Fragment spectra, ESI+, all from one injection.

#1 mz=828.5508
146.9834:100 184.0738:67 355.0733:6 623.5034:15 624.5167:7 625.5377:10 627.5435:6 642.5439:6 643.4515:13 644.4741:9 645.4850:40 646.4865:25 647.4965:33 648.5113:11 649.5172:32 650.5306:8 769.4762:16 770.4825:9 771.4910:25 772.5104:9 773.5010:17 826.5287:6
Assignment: A weak lead: PC 40:9, C48H78NO8P, [M+H]+. Confidence 0.58. RT 9.2 min.
Fragment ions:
- 146.9834 C4H4O4P+
- 184.0738 C5H15NO4P+
- 642.5439 C41H72NO4+
- 769.4762 C45H70O8P+ (C3H9N lost)
- 771.4910 C45H72O8P+ (C3H7N lost)
- 773.5010 C44H72NO8P+•

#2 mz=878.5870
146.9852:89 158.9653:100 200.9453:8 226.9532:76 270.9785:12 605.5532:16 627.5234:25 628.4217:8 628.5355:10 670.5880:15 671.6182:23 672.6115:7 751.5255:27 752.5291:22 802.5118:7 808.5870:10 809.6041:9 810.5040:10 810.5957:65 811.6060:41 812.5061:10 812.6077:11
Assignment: Ion formula probably C47H86NNaO10P+. Another ion of the same compound would help confirm this. Confidence 0.58. RT 11.5 min.
Fragment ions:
- 628.5355 C35H76NNaO4P+
- 672.6115 C40H82NO6+
- 809.6041 C47H86O8P+ (NNaO2 lost)
- 811.6060 C46H86NO8P+•

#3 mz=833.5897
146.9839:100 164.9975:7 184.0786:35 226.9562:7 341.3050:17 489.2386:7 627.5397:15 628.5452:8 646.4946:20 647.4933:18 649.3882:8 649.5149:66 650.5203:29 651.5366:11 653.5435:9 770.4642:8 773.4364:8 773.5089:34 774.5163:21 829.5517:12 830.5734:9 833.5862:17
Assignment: Ion formula probably C48H83NO8P+. The selected precursor is its M+1 isotope peak. Confidence 0.51. RT 10.6 min.

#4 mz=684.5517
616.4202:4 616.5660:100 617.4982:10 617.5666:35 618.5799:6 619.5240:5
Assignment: Likely inorganic or metal-containing ion. Confidence 0.80. RT 10.7 min.

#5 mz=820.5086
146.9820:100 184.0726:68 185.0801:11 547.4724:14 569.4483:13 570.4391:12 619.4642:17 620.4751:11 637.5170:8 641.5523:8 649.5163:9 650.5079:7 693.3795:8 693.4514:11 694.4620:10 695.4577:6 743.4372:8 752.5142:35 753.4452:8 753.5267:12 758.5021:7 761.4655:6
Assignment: Ion formula probably C45H75NO10P+. RT 9.5 min.

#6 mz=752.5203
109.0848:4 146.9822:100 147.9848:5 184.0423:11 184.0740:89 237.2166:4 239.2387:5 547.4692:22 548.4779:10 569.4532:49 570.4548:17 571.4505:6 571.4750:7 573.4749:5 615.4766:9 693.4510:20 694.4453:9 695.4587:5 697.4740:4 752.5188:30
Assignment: Ion formula probably C42H75NO8P+. Confidence 0.50. RT 9.9 min.
Fragment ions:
- 184.0740 C5H15NO4P+
- 547.4692 C35H63O4+
- 548.4779 C31H67NO4P+
- 693.4510 C39H66O8P+ (C3H9N lost)
- 694.4453 C38H65NO8P+ (C4H10 lost)
- 752.5188 C42H75NO8P+ (precursor)

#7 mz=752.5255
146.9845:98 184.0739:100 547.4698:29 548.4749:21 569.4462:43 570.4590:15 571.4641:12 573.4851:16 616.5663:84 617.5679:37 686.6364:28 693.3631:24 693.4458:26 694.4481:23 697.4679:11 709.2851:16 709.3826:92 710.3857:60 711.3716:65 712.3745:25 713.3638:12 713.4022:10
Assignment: Ion formula probably C42H75NO8P+. A better scan would help confirm this. RT 10.7 min.

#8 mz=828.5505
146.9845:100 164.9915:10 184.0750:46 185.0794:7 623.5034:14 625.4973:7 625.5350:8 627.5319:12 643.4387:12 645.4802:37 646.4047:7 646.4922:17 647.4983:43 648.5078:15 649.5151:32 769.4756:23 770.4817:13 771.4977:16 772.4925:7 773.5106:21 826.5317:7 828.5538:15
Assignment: Ion C46H80NNaO8P+, likely [M+Na]+ of C46H80NO8P; structure open. Confidence 0.75. RT 9.3 min.
Fragment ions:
- 146.9845 C4H4O4P+
- 164.9915 C2H7NaO5P+
- 184.0750 C12H10NO+
- 769.4756 C43H71NaO8P+ (C3H9N lost)
- 770.4817 C43H72NaO8P+•
- 772.4925 C42H72NNaO8P+ (C4H8 lost)
- 828.5538 C46H80NNaO8P+ (precursor)

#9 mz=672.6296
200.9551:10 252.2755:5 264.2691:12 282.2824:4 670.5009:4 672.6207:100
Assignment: Ion formula probably C42H83NNaO3+. Another ion of the same compound would help confirm this. RT 9.5 min.

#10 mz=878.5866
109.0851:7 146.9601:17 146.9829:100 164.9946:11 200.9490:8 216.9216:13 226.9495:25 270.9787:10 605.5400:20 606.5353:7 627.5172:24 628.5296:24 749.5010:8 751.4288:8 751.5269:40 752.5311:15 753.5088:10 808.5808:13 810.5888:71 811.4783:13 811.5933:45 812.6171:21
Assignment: Ion formula probably C47H86NNaO10P+. Another ion of the same compound would help confirm this. Confidence 0.61. RT 10.8 min.
Fragment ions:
- 146.9829 C4H4O4P+

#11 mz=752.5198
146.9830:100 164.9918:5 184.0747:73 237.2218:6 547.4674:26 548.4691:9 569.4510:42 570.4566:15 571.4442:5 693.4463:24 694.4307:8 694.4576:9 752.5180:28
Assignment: Ion formula probably C42H75NO8P+. Confidence 0.50. RT 9.4 min.
Fragment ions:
- 146.9830 C4H4O4P+
- 184.0747 C12H10NO+
- 237.2218 C16H29O+
- 693.4463 C39H66O8P+ (C3H9N lost)
- 752.5180 C42H75NO8P+ (precursor)

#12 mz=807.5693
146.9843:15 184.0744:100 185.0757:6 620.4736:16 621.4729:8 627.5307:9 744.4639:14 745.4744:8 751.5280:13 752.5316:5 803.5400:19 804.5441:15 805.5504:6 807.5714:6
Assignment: Likely the lipid PC 38:6 (C46H80NO8P, [M+H]+). The selected precursor is its M+1 isotope peak. Confidence 0.78. RT 9.5 min.

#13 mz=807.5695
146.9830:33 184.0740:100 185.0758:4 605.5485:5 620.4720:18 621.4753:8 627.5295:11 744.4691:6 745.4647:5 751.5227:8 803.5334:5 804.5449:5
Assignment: A weak lead: PC 38:6, C46H80NO8P, [M+H]+. The selected precursor is its M+1 isotope peak. Confidence 0.65. RT 9.5 min.

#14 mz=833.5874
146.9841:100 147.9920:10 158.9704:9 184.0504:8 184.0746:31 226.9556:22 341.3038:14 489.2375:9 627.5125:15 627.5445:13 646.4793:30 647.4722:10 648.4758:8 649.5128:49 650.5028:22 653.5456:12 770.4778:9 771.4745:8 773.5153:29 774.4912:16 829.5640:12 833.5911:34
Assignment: A weak lead: PC 38:4, C46H84NO8P, [M+Na]+. The selected precursor is its M+1 isotope peak. Confidence 0.62. RT 11.1 min.

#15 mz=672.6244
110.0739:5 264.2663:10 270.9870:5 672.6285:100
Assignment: A weak lead: Cer 42:1;O2, C42H83NO3, [M+Na]+. Another ion of the same compound would help confirm this. Confidence 0.67. RT 9.4 min.
Fragment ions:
- 264.2663 C16H35NNa+
- 672.6285 C42H83NNaO3+ (precursor)

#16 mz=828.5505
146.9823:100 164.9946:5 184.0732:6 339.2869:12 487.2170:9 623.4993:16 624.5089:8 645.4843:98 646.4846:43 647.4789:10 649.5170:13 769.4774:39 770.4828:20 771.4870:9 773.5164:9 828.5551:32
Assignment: The ion is C46H80NNaO8P+. A better scan would help confirm this. Confidence 0.96. RT 10.0 min.
Fragment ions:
- 146.9823 C2H5NaO4P+
- 769.4774 C43H71NaO8P+ (C3H9N lost)
- 770.4828 C43H72NaO8P+•
- 828.5551 C46H80NNaO8P+ (precursor)

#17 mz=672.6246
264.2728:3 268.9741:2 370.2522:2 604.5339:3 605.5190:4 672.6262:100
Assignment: Ion formula probably C42H83NNaO3+. Another ion of the same compound would help confirm this. RT 9.6 min.

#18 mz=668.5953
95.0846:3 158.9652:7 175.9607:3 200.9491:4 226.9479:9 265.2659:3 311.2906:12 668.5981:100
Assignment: Likely inorganic or metal-containing ion. Confidence 0.80. RT 10.7 min.

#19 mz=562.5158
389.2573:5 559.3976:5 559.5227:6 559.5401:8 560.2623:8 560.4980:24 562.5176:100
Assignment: Ion formula probably C36H68NO3+. A better scan would help confirm this. RT 9.6 min.

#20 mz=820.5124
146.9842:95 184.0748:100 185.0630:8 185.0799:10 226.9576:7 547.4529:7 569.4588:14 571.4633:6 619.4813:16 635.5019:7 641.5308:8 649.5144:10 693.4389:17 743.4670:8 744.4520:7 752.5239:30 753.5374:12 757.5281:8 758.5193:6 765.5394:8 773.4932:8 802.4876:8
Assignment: A weak lead: PS 39:7, C45H74NO10P, [M+H]+. Confidence 0.58. RT 9.5 min.
Fragment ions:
- 146.9842 C4H4O4P+
- 184.0748 C12H10NO+
- 226.9576 C4H4O9P+
- 619.4813 C38H68O4P+
- 649.5144 C43H69O4+

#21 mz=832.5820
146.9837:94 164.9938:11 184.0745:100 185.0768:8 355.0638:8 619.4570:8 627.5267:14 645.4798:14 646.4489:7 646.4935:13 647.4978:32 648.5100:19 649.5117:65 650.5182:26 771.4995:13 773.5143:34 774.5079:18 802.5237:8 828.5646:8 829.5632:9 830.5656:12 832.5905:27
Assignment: Likely the lipid PC 40:7 (C48H82NO8P, [M+H]+). Confidence 0.84. RT 9.2 min.
Fragment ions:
- 146.9837 C4H4O4P+
- 164.9938 C4H6O5P+
- 184.0745 C12H10NO+
- 646.4935 C39H69NO4P+
- 647.4978 C36H72O7P+
- 773.5143 C45H74O8P+ (C3H9N lost)
- 774.5079 C44H73NO8P+ (C4H10 lost)
- 832.5905 C48H83NO8P+ (precursor)

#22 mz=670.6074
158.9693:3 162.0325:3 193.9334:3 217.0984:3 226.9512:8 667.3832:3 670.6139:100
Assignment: Likely inorganic or metal-containing ion. A better scan would help confirm this. Confidence 0.78. RT 11.4 min.

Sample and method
Source given for the study: animalia
Mass spectrometer: maXis
Preparation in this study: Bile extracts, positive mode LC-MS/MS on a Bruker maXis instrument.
Material: bile
Method: positive mode LC-MS/MS, maXis
Study: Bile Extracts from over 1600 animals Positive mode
Tags: Bile Acids, Animals, Bile Salts
Repository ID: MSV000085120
